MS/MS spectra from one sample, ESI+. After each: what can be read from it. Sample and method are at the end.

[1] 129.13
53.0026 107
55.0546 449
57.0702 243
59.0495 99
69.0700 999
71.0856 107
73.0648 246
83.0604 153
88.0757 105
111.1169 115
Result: No confident formula. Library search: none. tR 21.9 min.

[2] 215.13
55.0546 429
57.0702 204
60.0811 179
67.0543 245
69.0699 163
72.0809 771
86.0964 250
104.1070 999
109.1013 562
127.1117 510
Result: Low-mass fragments fit 109.1013 C8H13+, 86.0964 C5H12N+, 72.0809 C4H10N+, 69.0699 C5H9+, 67.0543 C5H7+, 60.0811 C3H10N+, 57.0702 C4H9+, 55.0546 C4H7+. No confident formula. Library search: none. tR 21.9 min.

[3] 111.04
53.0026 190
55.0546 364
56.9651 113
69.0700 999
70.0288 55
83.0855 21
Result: No confident formula. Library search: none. tR 21.9 min.

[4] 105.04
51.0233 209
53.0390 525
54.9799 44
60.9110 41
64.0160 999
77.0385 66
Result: No confident formula. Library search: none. tR 22.0 min.

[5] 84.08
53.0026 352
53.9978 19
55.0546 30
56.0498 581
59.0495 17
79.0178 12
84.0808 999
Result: Low-mass fragments fit 56.0498 C3H6N+, 55.0546 C4H7+. No confident formula. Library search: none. tR 22.2 min.

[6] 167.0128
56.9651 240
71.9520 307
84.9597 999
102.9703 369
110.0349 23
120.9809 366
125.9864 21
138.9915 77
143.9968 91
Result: Reads as calcium adduct ion (CaC5H7N2O2+). Estimated probability 0.75. tR 22.2 min.

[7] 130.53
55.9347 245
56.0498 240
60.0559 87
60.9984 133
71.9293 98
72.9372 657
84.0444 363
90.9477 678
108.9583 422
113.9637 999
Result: Reads as inorganic or metal-containing ion. Estimated probability 0.80. tR 22.2 min.

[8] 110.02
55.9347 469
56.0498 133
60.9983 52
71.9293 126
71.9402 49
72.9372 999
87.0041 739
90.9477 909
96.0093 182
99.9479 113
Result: Reads as inorganic or metal-containing ion. Estimated probability 0.80. tR 22.2 min.

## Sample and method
Acquired on: Q Exactive
Method: MS/MS fragmentation, positive mode
Material: metabolite standard mixture 2 (amino acids, organic acids, sugars, lactones, carnitine, choline)
Run type: standard
Data set: Glasgow Polyomics Metabolite Standards (mainly amino acid, sugar, nucleotide, and TCA cycle metabolism) measured with pHILIC and HILIC gradients
